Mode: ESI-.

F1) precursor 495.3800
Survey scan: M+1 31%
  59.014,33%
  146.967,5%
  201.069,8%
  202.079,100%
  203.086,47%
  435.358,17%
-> Neutral losses: C2H4O2 to 435.358. Small ions: 59.014 C2H3O2-. tR 734 s. Collision energy 33.

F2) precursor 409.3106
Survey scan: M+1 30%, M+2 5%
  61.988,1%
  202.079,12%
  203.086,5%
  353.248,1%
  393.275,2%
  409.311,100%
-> C28H41O2-; most likely C28H42O2 as [M-H]-. No structure assigned. tR 738 s. Collision energy 33.

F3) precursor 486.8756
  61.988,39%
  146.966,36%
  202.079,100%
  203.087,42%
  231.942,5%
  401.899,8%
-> Likely inorganic or metal-containing ion. tR 738 s. Collision energy 33.

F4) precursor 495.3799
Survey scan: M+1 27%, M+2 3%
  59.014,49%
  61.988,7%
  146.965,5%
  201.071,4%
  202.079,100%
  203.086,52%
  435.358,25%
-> Neutral losses: C2H4O2 to 435.358. Small ions: 59.014 C2H3O2-. tR 739 s. Collision energy 33.

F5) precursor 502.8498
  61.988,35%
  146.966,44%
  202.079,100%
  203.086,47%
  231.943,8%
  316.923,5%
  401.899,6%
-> Probably not a sample metabolite as such: salt cluster ion, N6O18Na4K-. tR 741 s. Collision energy 33.

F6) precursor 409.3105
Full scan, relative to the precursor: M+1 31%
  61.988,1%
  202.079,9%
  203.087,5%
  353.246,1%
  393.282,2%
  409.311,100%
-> C28H41O2-; most likely C28H42O2 as [M-H]-. No structure assigned. tR 743 s. Collision energy 33.

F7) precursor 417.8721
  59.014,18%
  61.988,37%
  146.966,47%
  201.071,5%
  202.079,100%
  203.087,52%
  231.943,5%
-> Probably not a sample metabolite as such: salt cluster ion, N5O15Na3K-. tR 743 s. Collision energy 33.

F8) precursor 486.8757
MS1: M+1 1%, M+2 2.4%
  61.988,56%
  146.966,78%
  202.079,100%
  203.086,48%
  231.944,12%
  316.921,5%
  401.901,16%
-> Likely inorganic or metal-containing ion. tR 744 s. Collision energy 33.

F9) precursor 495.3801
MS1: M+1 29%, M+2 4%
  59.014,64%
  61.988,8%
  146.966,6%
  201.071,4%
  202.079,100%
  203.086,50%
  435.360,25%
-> Neutral losses: C2H4O2 to 435.360. Small ions: 59.014 C2H3O2-. tR 745 s. Collision energy 33.

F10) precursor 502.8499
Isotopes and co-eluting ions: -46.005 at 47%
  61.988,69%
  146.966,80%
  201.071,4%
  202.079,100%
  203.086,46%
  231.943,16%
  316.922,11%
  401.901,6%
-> Probably not a sample metabolite as such: salt cluster ion, N6O18Na4K-. tR 747 s. Collision energy 33.

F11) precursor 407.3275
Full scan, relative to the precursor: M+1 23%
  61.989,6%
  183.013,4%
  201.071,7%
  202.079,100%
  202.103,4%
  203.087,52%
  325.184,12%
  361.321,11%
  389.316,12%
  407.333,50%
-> Neutral losses: H2O to 389.316, CH2O2 to 361.321. tR 747 s. Collision energy 33.

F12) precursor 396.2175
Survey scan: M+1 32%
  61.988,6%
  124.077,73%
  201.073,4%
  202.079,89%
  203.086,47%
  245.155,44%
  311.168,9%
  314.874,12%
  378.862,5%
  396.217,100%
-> Ranked ion formulas (unconfirmed): C24H30NO4- (score 0.86, explains 73%). If right, neutral C24H31NO4, [M-H]-. Assuming C24H30NO4-: fragments: 245.155 C16H21O2-, 124.077 C7H10NO-. tR 748 s. Collision energy 33.

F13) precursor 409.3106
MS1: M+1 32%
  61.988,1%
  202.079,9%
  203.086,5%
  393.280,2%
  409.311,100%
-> C28H41O2-; most likely C28H42O2 as [M-H]-. No structure assigned. tR 749 s. Collision energy 33.

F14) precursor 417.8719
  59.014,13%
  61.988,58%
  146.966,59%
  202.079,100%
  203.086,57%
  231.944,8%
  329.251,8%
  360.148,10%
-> Probably not a sample metabolite as such: salt cluster ion, N5O15Na3K-. tR 749 s. Collision energy 33.

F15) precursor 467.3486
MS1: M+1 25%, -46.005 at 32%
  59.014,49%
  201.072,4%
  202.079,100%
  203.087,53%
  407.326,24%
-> Neutral losses: C2H4O2 to 407.326. Small ions: 59.014 C2H3O2-. tR 749 s. Collision energy 33.

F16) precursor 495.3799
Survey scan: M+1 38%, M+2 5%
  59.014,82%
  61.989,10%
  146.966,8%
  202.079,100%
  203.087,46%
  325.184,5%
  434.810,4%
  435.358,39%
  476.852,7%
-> Neutral losses: C2H4O2 to 435.358. Small ions: 59.014 C2H3O2-. tR 750 s. Collision energy 33.

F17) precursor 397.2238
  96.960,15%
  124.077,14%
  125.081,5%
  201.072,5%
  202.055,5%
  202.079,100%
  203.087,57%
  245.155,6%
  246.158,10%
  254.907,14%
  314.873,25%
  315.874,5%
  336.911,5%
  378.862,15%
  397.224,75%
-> Small ions: 124.077 C7H10NO-. Ranked ion formulas (unconfirmed): C21H33O7- (score 0.25, explains 36%). The spectrum may be mixed. tR 751 s. Collision energy 33.

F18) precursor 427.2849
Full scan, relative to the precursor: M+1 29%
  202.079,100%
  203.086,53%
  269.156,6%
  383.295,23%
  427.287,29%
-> Neutral losses: CO2 to 383.295. Ranked ion formulas (unconfirmed): C27H39O4- (score 0.89, explains 60%). If right, neutral C27H40O4, [M-H]-. tR 753 s. Collision energy 33.

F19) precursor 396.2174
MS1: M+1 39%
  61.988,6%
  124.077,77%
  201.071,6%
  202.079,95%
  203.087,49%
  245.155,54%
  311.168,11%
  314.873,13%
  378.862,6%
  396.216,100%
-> Ranked ion formulas (unconfirmed): C24H30NO4- (score 0.84, explains 73%). If right, neutral C24H31NO4, [M-H]-. Assuming C24H30NO4-: fragments: 245.155 C16H21O2-, 124.077 C7H10NO-. tR 754 s. Collision energy 33.

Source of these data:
MS platform: Thermo Orbitrap Exploris 120
Run type: pooled QC
Sample: material: Colon; chromatography: HILIC; ACQUITY UPLC BEH Amide (150 x 2.1 mm, 1.7 μm)
Data set: The colon tissues from TIGARf/f mice,DSS-induced TIGARf/f mice,TIGARf/fVil1-Cre mice and DSS-induced TIGARf/fVil1-Cre mice
Accession: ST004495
